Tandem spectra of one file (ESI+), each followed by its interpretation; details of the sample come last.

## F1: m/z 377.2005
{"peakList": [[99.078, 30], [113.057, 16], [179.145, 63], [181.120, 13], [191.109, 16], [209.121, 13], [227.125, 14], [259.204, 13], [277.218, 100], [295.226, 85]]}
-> No formula scored well. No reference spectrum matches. RT = 4.2 min

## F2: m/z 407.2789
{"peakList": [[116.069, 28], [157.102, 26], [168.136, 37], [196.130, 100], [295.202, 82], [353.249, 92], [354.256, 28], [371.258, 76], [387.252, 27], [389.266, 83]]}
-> Losses from the precursor: H2O to 389.266, 2 H2O to 371.258. No formula scored well. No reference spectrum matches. RT = 4.4 min

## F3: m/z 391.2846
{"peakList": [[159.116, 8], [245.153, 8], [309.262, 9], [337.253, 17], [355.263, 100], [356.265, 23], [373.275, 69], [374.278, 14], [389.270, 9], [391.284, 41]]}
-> [M+H]+ of C24H38O4; probably 12-Ketolithocholic acid, CC(CCC(=O)O)C1CCC2C3CCC4CC(O)CCC4(C)C3CC(=O)C12C or a near isomer. Class: Steroids and steroid derivatives. Estimated probability 0.82. RT = 4.8 min.
Ranked candidates for C24H38O4 [M+H]+: 12-Ketolithocholic acid, CC(CCC(=O)O)C1CCC2C3CCC4CC(O)CCC4(C)C3CC(=O)C12C: 29%; CC(CCC(=O)O)C1CCC2C3CCC4CCCCC4(C)C3C(=O)C(O)C12C: 7%; 3beta-Hydroxy-11-oxo-5beta-cholan-24-oic Acid, CC(CCC(=O)O)C1CCC2C3CCC4CC(O)CCC4(C)C3C(=O)CC12C: 4%; 3a,7k-chenodeoxy-cholic-acid, CC(CCC(=O)O)C1CCC2C3C(=O)CC4CC(O)CCC4(C)C3CCC12C: 4%; 7beta-Hydroxy-12-oxo-5beta-cholan-24-oic Acid, CC(CCC(=O)O)C1CCC2C3C(O)CC4CCCCC4(C)C3CC(=O)C12C: 4%; other: 52%
Peak formulas, by exact mass: 159.116 = C12H15+; 245.153 = C16H21O2+; 337.253 = C24H33O+ (loss of 3 H2O); 355.263 = C24H35O2+ (loss of 2 H2O); 391.284 = precursor

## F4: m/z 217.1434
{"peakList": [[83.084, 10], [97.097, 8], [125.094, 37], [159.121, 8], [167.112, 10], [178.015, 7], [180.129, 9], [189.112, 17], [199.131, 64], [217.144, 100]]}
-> Losses from the precursor: H2O to 199.131, C2H4 to 189.112. No formula scored well. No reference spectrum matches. RT = 5.1 min

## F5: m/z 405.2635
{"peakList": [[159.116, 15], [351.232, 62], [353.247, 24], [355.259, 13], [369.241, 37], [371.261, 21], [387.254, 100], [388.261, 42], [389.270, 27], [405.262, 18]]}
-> Likely formula C24H36O5 ([M+H]+, ion C24H37O5+). RT = 4.9 min

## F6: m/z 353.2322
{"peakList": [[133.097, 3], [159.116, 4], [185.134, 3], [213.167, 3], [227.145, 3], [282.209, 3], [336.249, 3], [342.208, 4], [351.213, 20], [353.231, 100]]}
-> Tentative composition C20H33O5+. RT = 5.0 min

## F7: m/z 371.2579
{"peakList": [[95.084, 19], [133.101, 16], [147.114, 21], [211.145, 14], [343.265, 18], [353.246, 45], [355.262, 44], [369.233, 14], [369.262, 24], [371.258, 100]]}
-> The ion is C24H35O3+. RT = 4.6 min

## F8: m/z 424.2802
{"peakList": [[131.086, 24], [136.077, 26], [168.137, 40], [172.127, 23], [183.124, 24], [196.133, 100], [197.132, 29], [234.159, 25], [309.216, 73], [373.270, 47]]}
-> Likely formula C22H37N3O5 ([M+H]+, ion C22H38N3O5+). This scan alone may not settle the call. Estimated probability 0.76. RT = 4.9 min.
Peak formulas, by exact mass: 168.137 = C10H18NO+; 196.133 = C11H18NO2+; 197.132 = C15H17+; 234.159 = C13H20N3O+; 309.216 = C17H29N2O3+

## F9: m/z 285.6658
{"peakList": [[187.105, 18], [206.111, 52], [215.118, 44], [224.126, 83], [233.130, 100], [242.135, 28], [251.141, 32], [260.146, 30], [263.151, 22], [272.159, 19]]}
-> No formula scored well. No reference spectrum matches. RT = 5.1 min

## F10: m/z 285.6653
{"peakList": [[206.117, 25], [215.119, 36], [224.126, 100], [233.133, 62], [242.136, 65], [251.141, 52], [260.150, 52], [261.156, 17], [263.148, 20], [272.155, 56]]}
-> No formula scored well. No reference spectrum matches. RT = 5.1 min

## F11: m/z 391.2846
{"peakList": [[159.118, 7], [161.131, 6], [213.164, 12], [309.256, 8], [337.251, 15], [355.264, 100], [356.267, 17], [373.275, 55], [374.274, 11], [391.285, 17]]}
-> The ion is C24H39O4+. This scan alone may not settle the call. RT = 4.8 min

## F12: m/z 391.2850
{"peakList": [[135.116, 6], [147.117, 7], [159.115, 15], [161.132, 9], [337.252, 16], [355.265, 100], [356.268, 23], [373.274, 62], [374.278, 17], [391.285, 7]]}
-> The ion is C24H39O4+. RT = 5.1 min

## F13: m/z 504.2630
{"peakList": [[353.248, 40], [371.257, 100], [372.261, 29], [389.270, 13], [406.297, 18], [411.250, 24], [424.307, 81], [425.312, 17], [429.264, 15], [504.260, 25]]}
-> Tentative composition C24H42NO8S+. This scan alone may not settle the call. RT = 4.7 min

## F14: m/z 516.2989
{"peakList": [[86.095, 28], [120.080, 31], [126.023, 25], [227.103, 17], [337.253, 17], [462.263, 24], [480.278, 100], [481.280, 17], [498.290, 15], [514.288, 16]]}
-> Likely formula C26H45NO7S ([M+H]+, ion C26H46NO7S+). Class: Steroids and steroid derivatives. Estimated probability 0.77. RT = 4.2 min.
Ranked candidates for C26H45NO7S [M+H]+: taurohyocholic acid, CC(CCC(=O)NCCS(=O)(=O)O)C1CCC2C3C(O)C(O)C4CC(O)CCC4(C)C3CCC12C: 14%; CC(CCC(=O)NCCS(=O)(=O)O)C1CCC2C3(O)CCC4CC(O)CCC4(C)C3CC(O)C12C: 7%; CC(CCC(=O)NCCS(=O)(=O)O)C1CCC2C3C(O)CC4CC(O)CCC4(C)C3(O)CCC12C: 3%; other: 76%
Peak formulas, by exact mass: 120.080 = C8H10N+; 337.253 = C21H37OS+; 462.263 = C26H40NO4S+ (loss of 3 H2O); 480.278 = C26H42NO5S+ (loss of 2 H2O)

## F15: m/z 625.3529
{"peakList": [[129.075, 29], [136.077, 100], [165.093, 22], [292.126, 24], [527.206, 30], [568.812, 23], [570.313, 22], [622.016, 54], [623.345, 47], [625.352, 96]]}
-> No formula scored well. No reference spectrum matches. RT = 4.9 min

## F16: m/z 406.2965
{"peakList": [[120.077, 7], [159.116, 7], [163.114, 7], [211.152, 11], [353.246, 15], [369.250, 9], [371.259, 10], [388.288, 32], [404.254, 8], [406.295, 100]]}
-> The ion is C24H40NO4+. This scan alone may not settle the call. RT = 4.2 min

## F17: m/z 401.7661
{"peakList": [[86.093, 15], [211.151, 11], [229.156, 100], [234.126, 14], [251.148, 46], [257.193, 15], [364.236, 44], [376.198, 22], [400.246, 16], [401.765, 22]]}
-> No formula scored well. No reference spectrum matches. RT = 4.2 min

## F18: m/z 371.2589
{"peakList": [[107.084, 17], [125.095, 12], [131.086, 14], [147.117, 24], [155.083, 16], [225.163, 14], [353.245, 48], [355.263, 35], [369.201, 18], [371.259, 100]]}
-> Low-mass fragments fit 147.117 C11H15+, 107.084 C8H11+. No formula scored well. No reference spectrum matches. RT = 4.4 min

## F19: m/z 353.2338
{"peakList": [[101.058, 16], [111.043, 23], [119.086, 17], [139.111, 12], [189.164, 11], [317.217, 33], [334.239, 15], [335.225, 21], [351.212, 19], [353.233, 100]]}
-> Low-mass fragments fit 139.111 C9H15O+, 119.086 C9H11+. No formula scored well. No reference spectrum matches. RT = 4.2 min

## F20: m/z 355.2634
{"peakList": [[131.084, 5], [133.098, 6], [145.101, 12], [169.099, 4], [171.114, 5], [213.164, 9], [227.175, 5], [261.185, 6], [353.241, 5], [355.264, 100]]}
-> Low-mass fragments fit 145.101 C11H13+. No formula scored well. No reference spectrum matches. RT = 4.7 min

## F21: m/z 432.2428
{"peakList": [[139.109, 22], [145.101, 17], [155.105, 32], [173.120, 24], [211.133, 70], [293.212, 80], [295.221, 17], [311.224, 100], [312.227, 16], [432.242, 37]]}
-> Low-mass fragments fit 145.101 C11H13+. No formula scored well. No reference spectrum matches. RT = 5.0 min

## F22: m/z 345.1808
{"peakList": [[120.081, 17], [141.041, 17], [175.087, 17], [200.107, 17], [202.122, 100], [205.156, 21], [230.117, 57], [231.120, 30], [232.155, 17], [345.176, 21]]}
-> Likely formula C19H24N2O4 ([M+H]+, ion C19H25N2O4+). RT = 4.0 min

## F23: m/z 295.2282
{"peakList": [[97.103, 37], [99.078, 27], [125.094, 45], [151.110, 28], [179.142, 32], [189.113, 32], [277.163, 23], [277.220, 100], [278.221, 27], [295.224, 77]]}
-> The ion is C18H31O3+. This scan alone may not settle the call. Some main peaks are unassigned, so the spectrum may be mixed. RT = 5.0 min

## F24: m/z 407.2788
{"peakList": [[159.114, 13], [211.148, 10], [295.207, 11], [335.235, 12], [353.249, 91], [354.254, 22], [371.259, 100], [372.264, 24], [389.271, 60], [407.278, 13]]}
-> The ion is C24H39O5+. This scan alone may not settle the call. RT = 4.4 min

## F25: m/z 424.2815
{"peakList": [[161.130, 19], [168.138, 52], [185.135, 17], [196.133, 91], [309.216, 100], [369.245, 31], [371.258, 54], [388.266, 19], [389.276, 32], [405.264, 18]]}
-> Tentative composition C22H38N3O5+. Estimated probability 0.53. RT = 4.9 min.
Peak formulas, by exact mass: 168.138 = C10H18NO+; 196.133 = C11H18NO2+; 309.216 = C17H29N2O3+

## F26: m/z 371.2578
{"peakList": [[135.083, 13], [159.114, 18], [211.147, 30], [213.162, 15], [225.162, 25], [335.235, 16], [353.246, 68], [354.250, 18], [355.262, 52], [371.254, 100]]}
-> Losses from the precursor: H2O to 353.246, 2 H2O to 335.235. No formula scored well. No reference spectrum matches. RT = 4.4 min

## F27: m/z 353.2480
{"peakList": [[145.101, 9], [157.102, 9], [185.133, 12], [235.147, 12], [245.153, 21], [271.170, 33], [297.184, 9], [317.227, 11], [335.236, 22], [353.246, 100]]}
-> The ion is C24H33O2+. Class: Steroids and steroid derivatives. Estimated probability 1.00. RT = 5.2 min.
Peak formulas, by exact mass: 145.101 = C11H13+; 235.147 = C18H19+; 245.153 = C16H21O2+; 297.184 = C20H25O2+ (loss of C4H8); 335.236 = C24H31O+ (loss of H2O); 353.246 = precursor

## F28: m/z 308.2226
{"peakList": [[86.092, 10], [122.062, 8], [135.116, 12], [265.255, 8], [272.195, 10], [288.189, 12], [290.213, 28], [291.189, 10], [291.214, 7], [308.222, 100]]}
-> Tentative composition C18H30NO3+. RT = 4.3 min

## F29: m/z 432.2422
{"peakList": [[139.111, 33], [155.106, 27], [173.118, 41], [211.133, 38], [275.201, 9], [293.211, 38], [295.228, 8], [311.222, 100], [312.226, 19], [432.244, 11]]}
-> Low-mass fragments fit 155.106 C9H15O2+. No formula scored well. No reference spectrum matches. RT = 4.9 min

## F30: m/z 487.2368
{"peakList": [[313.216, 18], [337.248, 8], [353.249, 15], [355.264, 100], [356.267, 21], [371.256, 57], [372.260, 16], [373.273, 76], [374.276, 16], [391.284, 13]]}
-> Tentative composition C24H39O8S+. RT = 4.8 min

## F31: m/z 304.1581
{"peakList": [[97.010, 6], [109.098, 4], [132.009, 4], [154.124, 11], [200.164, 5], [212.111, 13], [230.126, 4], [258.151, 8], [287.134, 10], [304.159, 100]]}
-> Losses from the precursor: CH2O2 to 258.151. No formula scored well. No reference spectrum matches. RT = 4.1 min

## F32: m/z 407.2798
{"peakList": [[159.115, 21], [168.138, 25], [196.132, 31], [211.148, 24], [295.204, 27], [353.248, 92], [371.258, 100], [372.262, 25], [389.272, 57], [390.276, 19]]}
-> The ion is C24H39O5+. This scan alone may not settle the call. RT = 4.4 min

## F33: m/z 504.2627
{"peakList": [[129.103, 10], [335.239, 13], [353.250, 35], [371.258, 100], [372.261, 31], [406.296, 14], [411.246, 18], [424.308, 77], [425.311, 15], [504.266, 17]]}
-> Tentative composition C24H42NO8S+. This scan alone may not settle the call. Estimated probability 0.81. RT = 4.7 min.
Peak formulas, by exact mass: 335.239 = C21H35OS+; 371.258 = C21H39O3S+; 406.296 = C24H40NO4+ (loss of H2O4S); 504.266 = precursor

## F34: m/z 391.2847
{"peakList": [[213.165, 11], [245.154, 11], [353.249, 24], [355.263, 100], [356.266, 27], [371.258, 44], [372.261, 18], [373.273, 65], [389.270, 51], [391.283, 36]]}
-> The ion is C24H39O4+. This scan alone may not settle the call. RT = 4.9 min

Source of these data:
Sample origin: Mus musculus
Instrument: maXis
Preparation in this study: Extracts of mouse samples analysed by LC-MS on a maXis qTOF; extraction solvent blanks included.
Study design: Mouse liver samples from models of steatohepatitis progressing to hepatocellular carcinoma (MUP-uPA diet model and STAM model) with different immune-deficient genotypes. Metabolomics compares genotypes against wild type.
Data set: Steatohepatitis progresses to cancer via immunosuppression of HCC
